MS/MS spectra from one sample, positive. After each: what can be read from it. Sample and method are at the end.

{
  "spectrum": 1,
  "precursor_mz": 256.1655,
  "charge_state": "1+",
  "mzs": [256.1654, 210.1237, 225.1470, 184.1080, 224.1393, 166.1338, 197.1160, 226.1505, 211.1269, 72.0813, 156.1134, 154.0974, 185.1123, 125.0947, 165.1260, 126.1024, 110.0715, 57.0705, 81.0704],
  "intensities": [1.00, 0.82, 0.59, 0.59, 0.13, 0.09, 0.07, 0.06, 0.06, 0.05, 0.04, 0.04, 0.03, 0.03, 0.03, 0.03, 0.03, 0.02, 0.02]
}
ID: By mass alone: 166.1338 C9H16N3+, 72.0813 C4H10N+. Elutes at 362 s.

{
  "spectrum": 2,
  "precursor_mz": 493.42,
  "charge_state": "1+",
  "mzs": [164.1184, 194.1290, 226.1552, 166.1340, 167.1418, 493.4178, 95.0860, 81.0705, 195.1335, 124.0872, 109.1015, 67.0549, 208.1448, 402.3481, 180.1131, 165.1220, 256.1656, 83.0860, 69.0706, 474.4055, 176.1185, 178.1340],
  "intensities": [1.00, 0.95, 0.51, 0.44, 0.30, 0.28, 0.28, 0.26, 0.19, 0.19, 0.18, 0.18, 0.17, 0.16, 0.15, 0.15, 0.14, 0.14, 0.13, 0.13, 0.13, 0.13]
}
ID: By mass alone: 166.1340 C9H16N3+, 164.1184 C9H14N3+, 124.0872 C6H10N3+, 109.1015 C8H13+, 95.0860 C7H11+, 83.0860 C6H11+, 81.0705 C6H9+, 69.0706 C5H9+, 67.0549 C5H7+. Elutes at 363 s.

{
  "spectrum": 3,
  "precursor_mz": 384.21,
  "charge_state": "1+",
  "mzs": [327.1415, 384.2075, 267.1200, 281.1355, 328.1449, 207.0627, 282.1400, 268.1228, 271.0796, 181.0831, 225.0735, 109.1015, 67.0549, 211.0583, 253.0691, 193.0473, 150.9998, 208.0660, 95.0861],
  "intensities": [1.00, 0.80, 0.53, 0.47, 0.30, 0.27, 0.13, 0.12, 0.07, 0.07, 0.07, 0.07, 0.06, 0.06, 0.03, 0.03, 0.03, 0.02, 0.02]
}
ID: By mass alone: 109.1015 C8H13+, 67.0549 C5H7+. Elutes at 367 s.

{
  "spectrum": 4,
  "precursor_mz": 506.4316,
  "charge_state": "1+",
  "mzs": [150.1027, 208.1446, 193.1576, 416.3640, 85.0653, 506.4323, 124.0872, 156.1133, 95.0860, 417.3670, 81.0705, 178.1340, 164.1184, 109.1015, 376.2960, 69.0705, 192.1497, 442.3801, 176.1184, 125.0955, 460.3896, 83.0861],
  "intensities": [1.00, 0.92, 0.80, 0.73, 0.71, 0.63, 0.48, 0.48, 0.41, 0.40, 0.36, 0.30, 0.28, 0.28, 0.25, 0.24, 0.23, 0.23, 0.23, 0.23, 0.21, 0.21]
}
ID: By mass alone: 164.1184 C9H14N3+, 156.1133 C7H14N3O+, 150.1027 C8H12N3+, 124.0872 C6H10N3+, 109.1015 C8H13+, 95.0860 C7H11+, 85.0653 C5H9O+, 83.0861 C6H11+, 81.0705 C6H9+, 69.0705 C5H9+. Elutes at 364 s.

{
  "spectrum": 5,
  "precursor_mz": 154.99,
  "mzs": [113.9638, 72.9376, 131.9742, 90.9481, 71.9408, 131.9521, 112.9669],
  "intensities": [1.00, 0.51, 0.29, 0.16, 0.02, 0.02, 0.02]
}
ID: Reads as inorganic or metal-containing ion. Estimated probability 0.80. Elutes at 370 s.

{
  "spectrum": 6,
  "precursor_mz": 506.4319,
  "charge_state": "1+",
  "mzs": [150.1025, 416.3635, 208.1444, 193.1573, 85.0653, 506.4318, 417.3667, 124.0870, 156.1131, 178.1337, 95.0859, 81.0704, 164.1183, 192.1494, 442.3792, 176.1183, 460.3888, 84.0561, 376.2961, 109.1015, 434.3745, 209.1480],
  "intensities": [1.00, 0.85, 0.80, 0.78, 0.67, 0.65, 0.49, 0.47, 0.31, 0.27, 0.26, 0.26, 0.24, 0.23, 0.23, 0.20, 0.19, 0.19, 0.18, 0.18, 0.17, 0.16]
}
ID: By mass alone: 164.1183 C9H14N3+, 156.1131 C7H14N3O+, 150.1025 C8H12N3+, 124.0870 C6H10N3+, 109.1015 C8H13+, 95.0859 C7H11+, 85.0653 C5H9O+, 81.0704 C6H9+. Elutes at 368 s.

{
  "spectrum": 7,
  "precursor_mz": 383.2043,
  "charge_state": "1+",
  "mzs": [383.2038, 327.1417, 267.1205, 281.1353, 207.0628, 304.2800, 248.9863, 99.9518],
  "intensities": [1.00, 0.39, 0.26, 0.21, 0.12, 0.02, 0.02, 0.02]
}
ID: No confident match or formula. Elutes at 367 s.

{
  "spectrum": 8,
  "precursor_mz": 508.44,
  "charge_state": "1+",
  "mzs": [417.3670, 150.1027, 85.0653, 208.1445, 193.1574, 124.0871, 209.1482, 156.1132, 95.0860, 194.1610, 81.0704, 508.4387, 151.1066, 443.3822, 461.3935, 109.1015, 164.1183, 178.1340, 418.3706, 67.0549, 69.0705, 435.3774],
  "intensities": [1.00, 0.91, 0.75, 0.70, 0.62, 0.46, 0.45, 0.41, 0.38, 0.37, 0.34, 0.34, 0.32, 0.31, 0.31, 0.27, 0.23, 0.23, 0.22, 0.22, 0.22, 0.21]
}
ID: By mass alone: 164.1183 C9H14N3+, 156.1132 C7H14N3O+, 150.1027 C8H12N3+, 124.0871 C6H10N3+, 109.1015 C8H13+, 95.0860 C7H11+, 85.0653 C5H9O+, 81.0704 C6H9+, 69.0705 C5H9+, 67.0549 C5H7+. Elutes at 366 s.

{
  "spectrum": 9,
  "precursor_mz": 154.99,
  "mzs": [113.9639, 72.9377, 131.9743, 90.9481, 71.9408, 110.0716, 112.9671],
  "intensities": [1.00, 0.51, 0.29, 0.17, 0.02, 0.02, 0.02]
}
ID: Reads as inorganic or metal-containing ion. Estimated probability 0.80. Elutes at 362 s.

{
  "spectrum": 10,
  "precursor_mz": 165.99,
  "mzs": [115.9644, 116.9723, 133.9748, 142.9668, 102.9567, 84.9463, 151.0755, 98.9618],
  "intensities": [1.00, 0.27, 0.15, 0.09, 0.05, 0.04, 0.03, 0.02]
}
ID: Reads as inorganic or metal-containing ion. Estimated probability 0.80. Elutes at 369 s.

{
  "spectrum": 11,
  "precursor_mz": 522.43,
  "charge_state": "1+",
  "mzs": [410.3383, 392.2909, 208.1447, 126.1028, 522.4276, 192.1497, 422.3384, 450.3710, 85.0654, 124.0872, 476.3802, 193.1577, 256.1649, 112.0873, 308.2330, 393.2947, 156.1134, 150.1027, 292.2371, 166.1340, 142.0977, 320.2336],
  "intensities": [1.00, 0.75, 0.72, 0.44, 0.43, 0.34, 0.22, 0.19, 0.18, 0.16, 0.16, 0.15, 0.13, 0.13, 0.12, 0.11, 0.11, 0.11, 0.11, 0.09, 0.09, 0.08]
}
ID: By mass alone: 166.1340 C9H16N3+, 156.1134 C7H14N3O+, 150.1027 C8H12N3+, 142.0977 C6H12N3O+, 126.1028 C6H12N3+, 124.0872 C6H10N3+, 85.0654 C5H9O+. Elutes at 369 s.

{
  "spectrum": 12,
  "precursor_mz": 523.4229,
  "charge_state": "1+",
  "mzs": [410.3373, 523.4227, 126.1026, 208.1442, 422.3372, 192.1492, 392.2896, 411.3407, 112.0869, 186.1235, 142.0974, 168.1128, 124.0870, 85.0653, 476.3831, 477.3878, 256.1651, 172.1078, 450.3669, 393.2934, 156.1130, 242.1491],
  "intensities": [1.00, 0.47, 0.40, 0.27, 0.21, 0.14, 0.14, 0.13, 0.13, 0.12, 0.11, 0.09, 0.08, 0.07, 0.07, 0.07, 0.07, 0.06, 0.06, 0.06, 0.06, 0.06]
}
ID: By mass alone: 172.1078 C7H14N3O2+, 168.1128 C8H14N3O+, 156.1130 C7H14N3O+, 142.0974 C6H12N3O+, 126.1026 C6H12N3+, 124.0870 C6H10N3+, 112.0869 C5H10N3+, 85.0653 C5H9O+. Elutes at 369 s.

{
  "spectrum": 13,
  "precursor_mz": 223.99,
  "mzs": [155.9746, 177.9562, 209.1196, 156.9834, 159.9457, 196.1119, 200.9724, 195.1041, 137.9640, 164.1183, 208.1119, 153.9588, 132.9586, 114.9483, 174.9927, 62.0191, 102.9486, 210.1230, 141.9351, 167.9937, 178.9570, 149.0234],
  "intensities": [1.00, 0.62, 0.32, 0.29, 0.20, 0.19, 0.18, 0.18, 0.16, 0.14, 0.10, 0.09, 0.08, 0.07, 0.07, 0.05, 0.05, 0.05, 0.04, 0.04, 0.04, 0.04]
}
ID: Reads as inorganic or metal-containing ion. Estimated probability 0.80. Elutes at 370 s.

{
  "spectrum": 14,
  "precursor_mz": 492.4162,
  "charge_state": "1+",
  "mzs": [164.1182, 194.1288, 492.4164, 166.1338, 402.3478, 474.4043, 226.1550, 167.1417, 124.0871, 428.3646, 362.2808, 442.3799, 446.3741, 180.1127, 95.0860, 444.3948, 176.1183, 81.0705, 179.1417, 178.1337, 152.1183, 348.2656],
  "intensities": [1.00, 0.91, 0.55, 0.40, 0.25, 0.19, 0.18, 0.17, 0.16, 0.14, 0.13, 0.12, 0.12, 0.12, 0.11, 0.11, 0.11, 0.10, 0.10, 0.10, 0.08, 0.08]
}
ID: By mass alone: 166.1338 C9H16N3+, 164.1182 C9H14N3+, 152.1183 C8H14N3+, 124.0871 C6H10N3+, 95.0860 C7H11+, 81.0705 C6H9+. Elutes at 361 s.

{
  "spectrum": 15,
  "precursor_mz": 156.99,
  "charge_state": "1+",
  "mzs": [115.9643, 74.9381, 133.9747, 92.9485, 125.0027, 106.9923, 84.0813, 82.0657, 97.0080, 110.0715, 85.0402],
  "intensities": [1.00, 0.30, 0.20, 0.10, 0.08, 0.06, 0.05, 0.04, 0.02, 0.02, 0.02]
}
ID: Reads as inorganic or metal-containing ion. Estimated probability 0.80. Elutes at 368 s.

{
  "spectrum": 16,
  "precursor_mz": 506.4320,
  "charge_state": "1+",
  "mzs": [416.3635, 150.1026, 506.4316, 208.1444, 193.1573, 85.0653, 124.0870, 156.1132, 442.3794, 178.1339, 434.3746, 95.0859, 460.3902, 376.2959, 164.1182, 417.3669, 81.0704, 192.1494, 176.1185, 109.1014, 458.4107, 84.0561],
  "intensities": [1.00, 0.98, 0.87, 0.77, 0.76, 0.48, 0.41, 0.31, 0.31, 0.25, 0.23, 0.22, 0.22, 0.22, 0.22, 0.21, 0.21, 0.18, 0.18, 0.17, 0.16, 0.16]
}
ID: By mass alone: 164.1182 C9H14N3+, 156.1132 C7H14N3O+, 150.1026 C8H12N3+, 124.0870 C6H10N3+, 109.1014 C8H13+, 95.0859 C7H11+, 85.0653 C5H9O+, 81.0704 C6H9+. Elutes at 367 s.

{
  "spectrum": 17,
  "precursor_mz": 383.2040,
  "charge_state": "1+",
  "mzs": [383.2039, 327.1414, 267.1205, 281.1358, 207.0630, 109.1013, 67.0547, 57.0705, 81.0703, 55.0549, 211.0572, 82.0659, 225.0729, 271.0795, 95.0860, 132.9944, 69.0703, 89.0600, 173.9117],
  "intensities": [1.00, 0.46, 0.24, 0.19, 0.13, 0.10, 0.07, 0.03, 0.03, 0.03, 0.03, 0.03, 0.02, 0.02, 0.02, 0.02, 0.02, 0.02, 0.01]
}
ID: By mass alone: 109.1013 C8H13+, 82.0659 C5H8N+, 81.0703 C6H9+, 67.0547 C5H7+, 57.0705 C4H9+, 55.0549 C4H7+. Elutes at 370 s.

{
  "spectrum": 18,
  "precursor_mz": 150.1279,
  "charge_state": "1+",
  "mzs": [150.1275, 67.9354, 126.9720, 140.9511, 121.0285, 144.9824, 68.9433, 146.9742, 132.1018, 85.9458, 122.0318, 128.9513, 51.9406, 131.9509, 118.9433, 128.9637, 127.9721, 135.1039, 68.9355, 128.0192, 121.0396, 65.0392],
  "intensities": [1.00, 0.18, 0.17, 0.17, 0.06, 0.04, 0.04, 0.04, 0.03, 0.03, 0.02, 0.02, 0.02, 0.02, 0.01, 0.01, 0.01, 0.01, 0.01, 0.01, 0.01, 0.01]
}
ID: By mass alone: 65.0392 C5H5+. Elutes at 369 s.

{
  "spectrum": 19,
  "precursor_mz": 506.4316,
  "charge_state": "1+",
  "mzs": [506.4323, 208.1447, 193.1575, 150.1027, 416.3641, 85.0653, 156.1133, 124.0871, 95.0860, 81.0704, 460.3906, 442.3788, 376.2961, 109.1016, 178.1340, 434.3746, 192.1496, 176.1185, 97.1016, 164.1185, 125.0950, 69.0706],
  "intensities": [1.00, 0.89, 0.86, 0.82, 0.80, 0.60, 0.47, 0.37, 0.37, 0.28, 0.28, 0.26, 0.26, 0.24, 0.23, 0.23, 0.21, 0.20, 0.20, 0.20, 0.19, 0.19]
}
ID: By mass alone: 164.1185 C9H14N3+, 156.1133 C7H14N3O+, 150.1027 C8H12N3+, 124.0871 C6H10N3+, 109.1016 C8H13+, 97.1016 C7H13+, 95.0860 C7H11+, 85.0653 C5H9O+, 81.0704 C6H9+, 69.0706 C5H9+. Elutes at 364 s.

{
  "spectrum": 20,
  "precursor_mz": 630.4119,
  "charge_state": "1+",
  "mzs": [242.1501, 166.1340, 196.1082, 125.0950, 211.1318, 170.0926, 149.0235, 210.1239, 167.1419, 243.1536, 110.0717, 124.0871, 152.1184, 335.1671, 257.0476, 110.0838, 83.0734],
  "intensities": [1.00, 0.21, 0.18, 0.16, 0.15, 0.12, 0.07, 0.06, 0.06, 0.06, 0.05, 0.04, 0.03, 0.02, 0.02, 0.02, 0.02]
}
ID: By mass alone: 170.0926 C7H12N3O2+, 166.1340 C9H16N3+. Elutes at 366 s.

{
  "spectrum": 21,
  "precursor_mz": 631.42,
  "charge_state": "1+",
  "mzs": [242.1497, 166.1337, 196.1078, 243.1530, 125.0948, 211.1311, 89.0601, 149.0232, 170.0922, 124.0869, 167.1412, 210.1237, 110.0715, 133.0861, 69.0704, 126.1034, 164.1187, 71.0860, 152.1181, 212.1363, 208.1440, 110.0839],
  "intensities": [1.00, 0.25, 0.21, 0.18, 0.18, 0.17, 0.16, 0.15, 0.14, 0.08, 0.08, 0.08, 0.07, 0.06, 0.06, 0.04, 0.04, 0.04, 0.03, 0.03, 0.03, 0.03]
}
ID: By mass alone: 170.0922 C7H12N3O2+, 166.1337 C9H16N3+, 133.0861 C6H13O3+, 124.0869 C6H10N3+, 110.0715 C5H8N3+, 89.0601 C4H9O2+, 69.0704 C5H9+. Elutes at 369 s.

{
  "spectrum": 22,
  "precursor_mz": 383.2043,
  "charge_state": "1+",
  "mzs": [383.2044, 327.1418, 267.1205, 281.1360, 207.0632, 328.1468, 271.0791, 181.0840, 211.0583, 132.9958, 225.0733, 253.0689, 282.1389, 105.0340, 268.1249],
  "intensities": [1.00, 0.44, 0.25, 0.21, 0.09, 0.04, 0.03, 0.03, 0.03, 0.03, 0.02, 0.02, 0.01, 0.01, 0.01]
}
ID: Not annotated. Elutes at 363 s.

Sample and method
Organism: Euphorbiaceae
MS platform: Q-Exactive Plus
Preparation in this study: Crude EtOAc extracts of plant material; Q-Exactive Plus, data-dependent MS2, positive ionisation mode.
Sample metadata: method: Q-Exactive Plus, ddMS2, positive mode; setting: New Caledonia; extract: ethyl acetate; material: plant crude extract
Project: New Caledonian Euphorbiaceae part1
MassIVE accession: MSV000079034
